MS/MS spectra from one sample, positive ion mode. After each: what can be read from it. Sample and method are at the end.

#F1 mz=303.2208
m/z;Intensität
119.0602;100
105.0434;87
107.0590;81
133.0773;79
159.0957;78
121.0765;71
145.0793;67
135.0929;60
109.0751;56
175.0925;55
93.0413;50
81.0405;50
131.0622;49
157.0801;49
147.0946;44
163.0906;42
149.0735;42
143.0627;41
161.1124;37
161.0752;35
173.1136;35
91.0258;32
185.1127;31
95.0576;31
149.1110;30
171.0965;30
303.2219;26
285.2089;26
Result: Neutral losses: H2O to 285.2089. Retention time: 3.5 min.

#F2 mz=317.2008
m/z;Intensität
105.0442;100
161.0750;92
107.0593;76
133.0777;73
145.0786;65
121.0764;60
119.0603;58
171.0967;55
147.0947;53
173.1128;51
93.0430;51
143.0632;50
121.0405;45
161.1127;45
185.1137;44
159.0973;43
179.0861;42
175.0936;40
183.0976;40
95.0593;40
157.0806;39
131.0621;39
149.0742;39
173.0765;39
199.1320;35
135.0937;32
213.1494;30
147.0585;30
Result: Small ions: 121.0764 C7H9N2+, 119.0603 C7H7N2+, 105.0442 C6H5N2+. Retention time: 3.5 min.

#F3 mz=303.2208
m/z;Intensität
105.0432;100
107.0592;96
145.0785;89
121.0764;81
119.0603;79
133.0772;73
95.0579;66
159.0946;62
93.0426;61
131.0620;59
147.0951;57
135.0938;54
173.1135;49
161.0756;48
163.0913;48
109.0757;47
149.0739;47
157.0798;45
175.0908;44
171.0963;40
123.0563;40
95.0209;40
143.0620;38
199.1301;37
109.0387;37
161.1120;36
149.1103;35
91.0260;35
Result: No confident match or formula. Retention time: 3.5 min.

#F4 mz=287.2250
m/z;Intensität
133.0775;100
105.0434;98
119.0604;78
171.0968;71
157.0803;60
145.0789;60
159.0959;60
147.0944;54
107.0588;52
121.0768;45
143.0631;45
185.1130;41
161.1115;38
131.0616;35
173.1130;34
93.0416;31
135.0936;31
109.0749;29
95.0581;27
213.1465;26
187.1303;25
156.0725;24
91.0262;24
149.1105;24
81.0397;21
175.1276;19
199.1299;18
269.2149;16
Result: Neutral losses: H2O to 269.2149. Small ions: 119.0604 C7H7N2+. Retention time: 3.5 min.

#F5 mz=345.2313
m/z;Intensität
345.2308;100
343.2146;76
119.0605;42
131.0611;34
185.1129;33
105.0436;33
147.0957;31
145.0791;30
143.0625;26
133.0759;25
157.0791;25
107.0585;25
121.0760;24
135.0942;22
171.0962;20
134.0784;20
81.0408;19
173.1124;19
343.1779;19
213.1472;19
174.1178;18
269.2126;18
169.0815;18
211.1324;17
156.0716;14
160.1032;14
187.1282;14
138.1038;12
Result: Small ions: 133.0759 C8H9N2+, 121.0760 C7H9N2+, 119.0605 C7H7N2+. Retention time: 3.6 min.

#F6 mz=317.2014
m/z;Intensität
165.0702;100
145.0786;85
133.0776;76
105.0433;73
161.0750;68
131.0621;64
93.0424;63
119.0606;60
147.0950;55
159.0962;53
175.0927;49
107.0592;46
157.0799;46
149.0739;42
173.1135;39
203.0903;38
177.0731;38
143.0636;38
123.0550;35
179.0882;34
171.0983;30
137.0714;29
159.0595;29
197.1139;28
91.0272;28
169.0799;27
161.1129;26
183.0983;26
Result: Small ions: 165.0702 C13H9+, 119.0606 C7H7N2+. Retention time: 3.6 min.

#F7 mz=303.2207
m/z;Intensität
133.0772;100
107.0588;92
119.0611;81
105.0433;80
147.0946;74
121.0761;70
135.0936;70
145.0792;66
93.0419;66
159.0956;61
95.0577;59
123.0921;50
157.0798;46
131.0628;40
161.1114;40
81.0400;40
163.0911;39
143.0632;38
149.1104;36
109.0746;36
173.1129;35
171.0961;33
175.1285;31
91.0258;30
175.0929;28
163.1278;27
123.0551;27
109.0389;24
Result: No confident match or formula. Retention time: 3.6 min.

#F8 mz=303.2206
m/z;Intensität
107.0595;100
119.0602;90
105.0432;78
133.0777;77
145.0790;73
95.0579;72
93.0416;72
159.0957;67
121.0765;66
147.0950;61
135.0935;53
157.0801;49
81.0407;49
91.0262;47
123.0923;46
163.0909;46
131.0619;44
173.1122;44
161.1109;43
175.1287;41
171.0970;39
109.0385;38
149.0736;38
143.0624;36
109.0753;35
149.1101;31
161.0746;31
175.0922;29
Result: Not annotated. Retention time: 3.6 min.

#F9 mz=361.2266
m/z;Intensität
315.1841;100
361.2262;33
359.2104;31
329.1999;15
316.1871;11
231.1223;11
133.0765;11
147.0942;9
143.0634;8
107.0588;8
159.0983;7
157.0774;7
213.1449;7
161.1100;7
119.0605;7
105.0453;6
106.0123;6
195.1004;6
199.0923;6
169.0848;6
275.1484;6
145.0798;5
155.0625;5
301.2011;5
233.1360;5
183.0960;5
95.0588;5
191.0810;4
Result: Neutral losses: CH4O to 329.1999, C2H6O to 315.1841. Small ions: 133.0765 C8H9N2+, 119.0605 C7H7N2+, 105.0453 C6H5N2+. Retention time: 3.6 min.

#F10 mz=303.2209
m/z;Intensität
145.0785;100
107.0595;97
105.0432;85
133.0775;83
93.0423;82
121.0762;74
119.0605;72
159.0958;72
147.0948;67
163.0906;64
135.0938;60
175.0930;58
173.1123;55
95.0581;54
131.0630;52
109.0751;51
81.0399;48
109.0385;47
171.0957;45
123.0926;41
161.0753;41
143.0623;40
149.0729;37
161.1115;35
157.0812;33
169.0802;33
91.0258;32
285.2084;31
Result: Unassigned. Retention time: 3.6 min.

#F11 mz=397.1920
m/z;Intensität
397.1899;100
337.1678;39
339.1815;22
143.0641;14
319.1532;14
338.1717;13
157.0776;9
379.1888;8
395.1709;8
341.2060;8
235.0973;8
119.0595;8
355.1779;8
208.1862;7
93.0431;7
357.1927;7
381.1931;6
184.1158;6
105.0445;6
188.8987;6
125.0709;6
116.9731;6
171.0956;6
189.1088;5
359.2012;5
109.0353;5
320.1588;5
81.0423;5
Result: Small ions: 125.0709 C6H9N2O+, 105.0445 C6H5N2+. Retention time: 3.7 min.

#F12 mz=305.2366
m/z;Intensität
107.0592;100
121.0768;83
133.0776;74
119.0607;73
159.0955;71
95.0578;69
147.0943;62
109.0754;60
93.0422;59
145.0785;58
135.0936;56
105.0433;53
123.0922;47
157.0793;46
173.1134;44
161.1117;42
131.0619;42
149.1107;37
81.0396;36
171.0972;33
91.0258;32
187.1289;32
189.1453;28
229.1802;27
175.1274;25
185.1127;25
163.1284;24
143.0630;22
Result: Not annotated. Retention time: 3.7 min.

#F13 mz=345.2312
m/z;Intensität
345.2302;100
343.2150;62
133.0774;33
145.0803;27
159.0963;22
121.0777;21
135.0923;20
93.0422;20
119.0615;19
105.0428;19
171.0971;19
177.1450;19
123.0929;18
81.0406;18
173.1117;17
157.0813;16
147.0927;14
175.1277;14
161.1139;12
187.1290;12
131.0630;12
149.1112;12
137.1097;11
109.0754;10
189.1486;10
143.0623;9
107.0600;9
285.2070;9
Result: Small ions: 135.0923 C8H11N2+, 107.0600 C6H7N2+. Retention time: 3.7 min.

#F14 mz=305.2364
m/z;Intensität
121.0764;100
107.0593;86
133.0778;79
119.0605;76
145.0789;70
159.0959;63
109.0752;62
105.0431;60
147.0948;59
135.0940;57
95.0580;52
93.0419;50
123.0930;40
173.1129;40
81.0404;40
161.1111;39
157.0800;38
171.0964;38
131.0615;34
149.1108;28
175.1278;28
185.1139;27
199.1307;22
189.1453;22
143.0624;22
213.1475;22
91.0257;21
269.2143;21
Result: Neutral losses: 2 H2O to 269.2143. Retention time: 3.7 min.

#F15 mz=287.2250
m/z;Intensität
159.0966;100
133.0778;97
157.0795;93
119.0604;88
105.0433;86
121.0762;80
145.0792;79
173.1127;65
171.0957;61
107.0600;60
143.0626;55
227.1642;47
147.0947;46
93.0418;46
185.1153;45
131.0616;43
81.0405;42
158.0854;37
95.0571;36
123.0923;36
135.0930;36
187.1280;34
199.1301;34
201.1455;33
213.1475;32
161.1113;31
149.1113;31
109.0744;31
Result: Small ions: 121.0762 C7H9N2+, 119.0604 C7H7N2+. Retention time: 3.7 min.

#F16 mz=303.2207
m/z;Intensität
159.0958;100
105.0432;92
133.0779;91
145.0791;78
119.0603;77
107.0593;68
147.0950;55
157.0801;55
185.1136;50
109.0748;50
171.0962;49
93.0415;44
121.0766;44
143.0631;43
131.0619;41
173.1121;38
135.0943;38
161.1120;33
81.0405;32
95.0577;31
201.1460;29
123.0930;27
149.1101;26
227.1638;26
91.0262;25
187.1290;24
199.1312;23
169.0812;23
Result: Unknown. Retention time: 3.7 min.

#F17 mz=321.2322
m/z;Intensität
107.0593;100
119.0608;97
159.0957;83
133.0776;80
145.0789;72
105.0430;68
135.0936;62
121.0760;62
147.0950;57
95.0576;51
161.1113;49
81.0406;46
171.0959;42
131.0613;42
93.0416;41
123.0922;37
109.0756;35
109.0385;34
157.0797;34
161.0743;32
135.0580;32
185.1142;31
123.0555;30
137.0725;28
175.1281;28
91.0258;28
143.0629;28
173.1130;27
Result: Small ions: 123.0922 C7H11N2+, 121.0760 C7H9N2+, 119.0608 C7H7N2+. Retention time: 3.7 min.

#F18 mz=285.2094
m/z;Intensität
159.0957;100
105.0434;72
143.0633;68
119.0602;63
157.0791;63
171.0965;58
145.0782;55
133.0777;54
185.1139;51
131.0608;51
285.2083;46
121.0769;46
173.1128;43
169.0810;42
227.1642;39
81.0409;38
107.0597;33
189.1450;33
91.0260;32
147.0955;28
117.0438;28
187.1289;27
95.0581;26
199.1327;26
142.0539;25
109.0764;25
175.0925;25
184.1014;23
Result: Small ions: 131.0608 C8H7N2+, 109.0764 C6H9N2+. Retention time: 3.7 min.

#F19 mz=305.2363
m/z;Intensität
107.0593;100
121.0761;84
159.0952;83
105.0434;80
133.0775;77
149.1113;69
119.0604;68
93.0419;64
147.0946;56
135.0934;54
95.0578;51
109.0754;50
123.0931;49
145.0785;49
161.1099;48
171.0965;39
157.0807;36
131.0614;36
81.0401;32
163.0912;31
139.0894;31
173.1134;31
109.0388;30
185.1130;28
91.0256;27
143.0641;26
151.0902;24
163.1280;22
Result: No annotation. Retention time: 3.7 min.

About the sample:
Species: Sarcophyton glaucum
Acquired on: maXis
Sample: material: soft coral, dried; extract: dichloromethane-methanol (1:1); method: C18 reverse phase, ESI positive, maXis; setting: marine, 5-30 m depth
Project: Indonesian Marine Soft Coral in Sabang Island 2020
Tags: Diterpenoid, Cembrane, Sabang Island
MassIVE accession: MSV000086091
